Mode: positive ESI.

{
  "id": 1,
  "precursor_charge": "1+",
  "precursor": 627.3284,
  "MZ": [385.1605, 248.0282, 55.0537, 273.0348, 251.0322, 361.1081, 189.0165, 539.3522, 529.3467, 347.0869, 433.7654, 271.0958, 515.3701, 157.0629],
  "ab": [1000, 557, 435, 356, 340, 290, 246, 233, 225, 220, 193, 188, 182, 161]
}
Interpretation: Precursor loses H3PO4 to 529.3467. By mass alone: 55.0537 C4H7+. RT = 5.2 min

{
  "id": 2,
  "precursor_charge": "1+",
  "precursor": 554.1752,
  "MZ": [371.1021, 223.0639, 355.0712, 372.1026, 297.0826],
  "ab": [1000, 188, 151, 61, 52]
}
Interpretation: Likely siloxane background ion. RT = 5.3 min

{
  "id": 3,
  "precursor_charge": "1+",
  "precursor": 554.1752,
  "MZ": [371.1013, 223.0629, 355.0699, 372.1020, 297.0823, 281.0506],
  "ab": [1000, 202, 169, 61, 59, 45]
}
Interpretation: Likely siloxane background ion. RT = 5.3 min

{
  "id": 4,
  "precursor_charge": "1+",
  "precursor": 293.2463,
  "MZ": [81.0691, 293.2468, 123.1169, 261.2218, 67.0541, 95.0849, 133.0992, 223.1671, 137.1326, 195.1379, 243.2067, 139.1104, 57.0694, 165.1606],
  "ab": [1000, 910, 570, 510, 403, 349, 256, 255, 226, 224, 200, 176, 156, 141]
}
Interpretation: Tentatively the lipid FA 18:3 methyl ester (C19H32O2, [M+H]+). RT = 5.5 min.
Assigned peaks: m/z 293.2468 precursor; m/z 261.2218 C18H29O+ (CH4O lost); m/z 223.1671 C14H23O2+ (C5H10 lost); m/z 195.1379 C12H19O2+ (C7H14 lost); m/z 139.1104 C9H15O+; m/z 137.1326 C10H17+; m/z 123.1169 C9H15+; m/z 95.0849 C7H11+; m/z 81.0691 C6H9+; m/z 67.0541 C5H7+; m/z 57.0694 C4H9+

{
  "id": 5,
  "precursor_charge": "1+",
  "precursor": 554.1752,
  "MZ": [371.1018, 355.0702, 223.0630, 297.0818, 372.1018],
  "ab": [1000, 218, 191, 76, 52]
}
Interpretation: Likely siloxane background ion. RT = 5.4 min

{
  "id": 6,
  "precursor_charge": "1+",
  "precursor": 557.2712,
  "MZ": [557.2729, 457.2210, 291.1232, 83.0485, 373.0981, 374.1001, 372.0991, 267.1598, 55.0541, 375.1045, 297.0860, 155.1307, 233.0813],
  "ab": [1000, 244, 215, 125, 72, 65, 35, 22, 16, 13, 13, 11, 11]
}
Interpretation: C29H42NaO9+; most likely C29H42O9 as [M+Na]+. No structure assigned. RT = 5.2 min.
Assigned peaks: m/z 557.2729 precursor; m/z 291.1232 C16H19O5+; m/z 267.1598 C15H23O4+; m/z 233.0813 C13H13O4+; m/z 83.0485 C5H7O+; m/z 55.0541 C4H7+

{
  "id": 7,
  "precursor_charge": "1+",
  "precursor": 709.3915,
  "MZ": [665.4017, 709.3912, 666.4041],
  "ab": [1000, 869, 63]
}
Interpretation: Precursor loses CO2 to 665.4017. Formula candidates: C41H57O10+ 0.13. RT = 5.9 min

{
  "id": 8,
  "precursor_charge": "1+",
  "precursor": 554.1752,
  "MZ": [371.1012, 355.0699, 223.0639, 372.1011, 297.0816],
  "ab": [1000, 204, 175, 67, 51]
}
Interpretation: Likely siloxane background ion. RT = 5.4 min

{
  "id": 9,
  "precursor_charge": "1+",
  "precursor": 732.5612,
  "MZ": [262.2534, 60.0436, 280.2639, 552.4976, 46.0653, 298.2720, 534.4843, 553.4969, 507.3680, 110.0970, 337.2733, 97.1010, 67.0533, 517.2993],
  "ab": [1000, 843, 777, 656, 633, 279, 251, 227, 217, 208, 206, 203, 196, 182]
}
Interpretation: Probably HexCer 34:1;O4, C40H77NO10, as [M+H]+. RT = 5.8 min.
Assigned peaks: m/z 553.4969 C38H65O2+; m/z 552.4976 C34H66NO4+; m/z 534.4843 C34H64NO3+; m/z 337.2733 C21H37O3+; m/z 298.2720 C18H36NO2+; m/z 280.2639 C18H34NO+; m/z 262.2534 C18H32N+; m/z 110.0970 C7H12N+; m/z 97.1010 C7H13+; m/z 67.0533 C5H7+; m/z 60.0436 C2H6NO+; m/z 46.0653 C2H8N+

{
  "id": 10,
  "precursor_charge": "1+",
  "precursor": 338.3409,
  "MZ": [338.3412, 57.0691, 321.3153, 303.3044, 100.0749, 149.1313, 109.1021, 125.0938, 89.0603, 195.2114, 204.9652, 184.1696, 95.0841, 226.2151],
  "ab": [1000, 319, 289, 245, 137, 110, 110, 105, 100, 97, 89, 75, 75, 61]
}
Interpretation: Tentatively the lipid FA 22:1 amide (C22H43NO, [M+H]+). RT = 6.1 min.
Assigned peaks: m/z 338.3412 precursor; m/z 321.3153 C22H41O+ (NH3 lost); m/z 303.3044 C22H39+ (H2O + NH3 lost); m/z 226.2151 C14H28NO+; m/z 184.1696 C11H22NO+; m/z 149.1313 C11H17+; m/z 100.0749 C5H10NO+; m/z 95.0841 C7H11+; m/z 57.0691 C4H9+

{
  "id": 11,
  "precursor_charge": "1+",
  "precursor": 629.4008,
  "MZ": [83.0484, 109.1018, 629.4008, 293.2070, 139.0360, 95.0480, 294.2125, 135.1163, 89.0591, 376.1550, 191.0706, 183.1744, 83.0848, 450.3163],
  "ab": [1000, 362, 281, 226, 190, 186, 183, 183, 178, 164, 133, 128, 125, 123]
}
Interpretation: By mass alone: 135.1163 C10H15+, 109.1018 C8H13+, 89.0591 C4H9O2+, 83.0848 C6H11+. Possible markers: 89.0591 (polyethylene glycol unit). RT = 5.8 min

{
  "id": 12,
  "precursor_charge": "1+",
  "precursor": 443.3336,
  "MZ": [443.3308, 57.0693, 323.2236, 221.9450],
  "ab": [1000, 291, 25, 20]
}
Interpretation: Ion formula probably C23H48NaO6+. Class: Organooxygen compounds. A better scan would help confirm this. RT = 5.2 min.
Assigned peaks: m/z 443.3308 precursor; m/z 57.0693 C4H9+
Structure candidates for C23H48O6 [M+Na]+, most likely first: 2-[2-[2-[2-(2-tridecoxyethoxy)ethoxy]ethoxy]ethoxy]ethanol, CCCCCCCCCCCCCOCCOCCOCCOCCOCCO (13%); CC(C)CCCCCCCCCCOCCOCCOCCOCCOCCO (3%); something else (84%)

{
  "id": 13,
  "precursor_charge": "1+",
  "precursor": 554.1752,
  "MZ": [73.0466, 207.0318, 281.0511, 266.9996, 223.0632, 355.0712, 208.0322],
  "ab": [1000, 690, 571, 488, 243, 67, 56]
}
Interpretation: Likely siloxane background ion. RT = 5.4 min

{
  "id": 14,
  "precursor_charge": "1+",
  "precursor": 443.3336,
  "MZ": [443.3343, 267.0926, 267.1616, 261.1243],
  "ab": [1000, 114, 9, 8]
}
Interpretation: Ion formula probably C23H48NaO6+. A better scan would help confirm this. RT = 6.1 min

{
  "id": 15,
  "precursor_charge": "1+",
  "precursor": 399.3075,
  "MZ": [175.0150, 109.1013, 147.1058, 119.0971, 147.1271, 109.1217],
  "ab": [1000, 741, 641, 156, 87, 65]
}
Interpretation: Ion formula probably C21H44NaO5+. A better scan would help confirm this. RT = 5.9 min

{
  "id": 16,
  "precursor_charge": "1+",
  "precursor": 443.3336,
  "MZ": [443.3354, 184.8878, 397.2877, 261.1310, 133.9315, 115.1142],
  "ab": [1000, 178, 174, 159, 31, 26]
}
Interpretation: Ion formula probably C23H48NaO6+. RT = 5.5 min.
Assigned peaks: m/z 443.3354 precursor; m/z 397.2877 C21H42NaO5+ (C2H6O lost); m/z 261.1310 C10H22NaO6+
Structure candidates for C23H48O6 [M+Na]+, most likely first: 2-[2-[2-[2-(2-tridecoxyethoxy)ethoxy]ethoxy]ethoxy]ethanol, CCCCCCCCCCCCCOCCOCCOCCOCCOCCO (15%); something else (85%)

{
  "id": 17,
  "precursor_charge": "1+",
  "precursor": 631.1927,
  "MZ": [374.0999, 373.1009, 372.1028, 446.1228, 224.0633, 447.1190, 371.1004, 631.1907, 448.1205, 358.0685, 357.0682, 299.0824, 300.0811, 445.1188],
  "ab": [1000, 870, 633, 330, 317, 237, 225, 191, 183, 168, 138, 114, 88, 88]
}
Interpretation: Likely siloxane background ion. A better scan would help confirm this. RT = 6.0 min

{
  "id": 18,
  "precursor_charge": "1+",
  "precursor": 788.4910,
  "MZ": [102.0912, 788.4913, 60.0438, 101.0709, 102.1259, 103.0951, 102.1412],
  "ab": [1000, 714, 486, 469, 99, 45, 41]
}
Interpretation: By mass alone: 101.0709 C4H9N2O+, 60.0438 C2H6NO+. RT = 6.1 min

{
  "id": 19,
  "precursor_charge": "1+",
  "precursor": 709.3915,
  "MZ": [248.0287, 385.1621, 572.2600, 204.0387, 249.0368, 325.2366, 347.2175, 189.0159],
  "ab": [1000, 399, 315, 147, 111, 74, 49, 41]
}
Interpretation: Ion formula probably C39H58NaO10+. RT = 6.1 min.
Assigned peaks: m/z 325.2366 C19H33O4+; m/z 204.0387 C9H9NaO4+•

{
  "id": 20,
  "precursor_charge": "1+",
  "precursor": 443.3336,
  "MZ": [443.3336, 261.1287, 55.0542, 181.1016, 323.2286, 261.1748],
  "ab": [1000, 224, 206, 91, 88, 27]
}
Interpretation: Ion formula probably C23H48NaO6+. A better scan would help confirm this. RT = 5.4 min.
Assigned peaks: m/z 443.3336 precursor; m/z 261.1287 C10H22NaO6+; m/z 55.0542 C4H7+
Structure candidates for C23H48O6 [M+Na]+, most likely first: 2-[2-[2-[2-(2-tridecoxyethoxy)ethoxy]ethoxy]ethoxy]ethanol, CCCCCCCCCCCCCOCCOCCOCCOCCOCCO (18%); CC(C)CCCCCCCCCCOCCOCCOCCOCCOCCO (3%); something else (79%)

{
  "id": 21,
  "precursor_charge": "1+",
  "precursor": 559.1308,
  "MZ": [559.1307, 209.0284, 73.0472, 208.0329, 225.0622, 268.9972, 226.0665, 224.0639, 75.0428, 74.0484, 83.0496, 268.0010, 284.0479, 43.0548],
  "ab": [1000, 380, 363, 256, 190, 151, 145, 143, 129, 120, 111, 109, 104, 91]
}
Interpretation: By mass alone: 83.0496 C5H7O+, 75.0428 C3H7O2+, 43.0548 C3H7+. RT = 5.3 min

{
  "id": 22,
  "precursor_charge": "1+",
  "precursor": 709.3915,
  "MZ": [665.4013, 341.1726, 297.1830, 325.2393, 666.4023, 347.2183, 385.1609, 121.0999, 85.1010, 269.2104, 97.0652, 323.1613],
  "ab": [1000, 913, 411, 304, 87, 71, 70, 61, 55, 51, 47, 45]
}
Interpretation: Precursor loses CO2 to 665.4013. By mass alone: 85.1010 C6H13+. RT = 5.9 min

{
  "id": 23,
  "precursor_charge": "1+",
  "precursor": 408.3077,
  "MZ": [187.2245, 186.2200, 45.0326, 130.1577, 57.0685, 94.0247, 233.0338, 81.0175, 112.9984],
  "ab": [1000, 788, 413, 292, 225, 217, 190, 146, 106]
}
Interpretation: By mass alone: 130.1577 C8H20N+, 57.0685 C4H9+, 45.0326 C2H5O+. RT = 5.1 min

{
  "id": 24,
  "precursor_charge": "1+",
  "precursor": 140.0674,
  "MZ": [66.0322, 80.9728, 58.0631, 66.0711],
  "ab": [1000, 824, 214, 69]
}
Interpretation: Ion formula probably C5H11NNaO2+. A better scan would help confirm this. Much of the strong signal is not assigned to this ion. RT = 5.3 min

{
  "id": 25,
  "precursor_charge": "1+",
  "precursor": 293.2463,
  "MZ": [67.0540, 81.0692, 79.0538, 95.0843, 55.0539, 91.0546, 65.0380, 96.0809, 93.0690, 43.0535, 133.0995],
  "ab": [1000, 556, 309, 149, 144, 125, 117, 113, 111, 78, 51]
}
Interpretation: Tentatively the lipid FA 18:3 methyl ester (C19H32O2, [M+H]+). RT = 5.5 min.
Assigned peaks: m/z 133.0995 C10H13+; m/z 95.0843 C7H11+; m/z 93.0690 C7H9+; m/z 91.0546 C7H7+; m/z 81.0692 C6H9+; m/z 79.0538 C6H7+; m/z 67.0540 C5H7+; m/z 65.0380 C5H5+; m/z 55.0539 C4H7+; m/z 43.0535 C3H7+

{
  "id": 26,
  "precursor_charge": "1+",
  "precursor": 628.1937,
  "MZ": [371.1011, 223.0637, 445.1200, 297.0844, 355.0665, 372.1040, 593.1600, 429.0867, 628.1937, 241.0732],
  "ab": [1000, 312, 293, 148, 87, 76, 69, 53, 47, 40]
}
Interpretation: Likely siloxane background ion. A better scan would help confirm this. RT = 6.0 min

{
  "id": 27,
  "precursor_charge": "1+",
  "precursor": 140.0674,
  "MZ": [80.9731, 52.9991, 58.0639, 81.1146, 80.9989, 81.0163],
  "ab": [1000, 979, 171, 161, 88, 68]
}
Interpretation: Ion formula probably C5H11NNaO2+. A better scan would help confirm this. Much of the strong signal is not assigned to this ion. RT = 5.1 min

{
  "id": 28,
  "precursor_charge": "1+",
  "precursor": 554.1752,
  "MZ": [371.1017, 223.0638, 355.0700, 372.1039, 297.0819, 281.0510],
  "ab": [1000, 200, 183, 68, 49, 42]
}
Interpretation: Likely siloxane background ion. RT = 5.2 min

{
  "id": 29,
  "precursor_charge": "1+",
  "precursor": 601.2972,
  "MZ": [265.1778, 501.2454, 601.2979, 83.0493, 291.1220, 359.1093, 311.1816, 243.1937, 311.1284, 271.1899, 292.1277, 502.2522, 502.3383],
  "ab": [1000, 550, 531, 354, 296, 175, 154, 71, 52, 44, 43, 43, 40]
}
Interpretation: C31H46NaO10+; most likely C31H46O10 as [M+Na]+. No structure assigned. RT = 5.1 min.
Assigned peaks: m/z 601.2979 precursor; m/z 311.1284 C19H19O4+; m/z 291.1220 C16H19O5+; m/z 271.1899 C15H27O4+; m/z 243.1937 C14H27O3+; m/z 83.0493 C5H7O+
Structure candidates for C31H46O10 [M+Na]+, most likely first: CC=C(C)C(=O)OC(c1cc(OC)c2c(c1)OCO2)C(C)OC(=O)C(C)(O)C(C)OC(=O)CCCCCCCCC (in silico) (22%); something else (78%)

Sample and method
Organism: Thapsia garganica
Preparation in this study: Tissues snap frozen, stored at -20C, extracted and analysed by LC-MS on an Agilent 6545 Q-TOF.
Study: Thapsia Chemical Defense
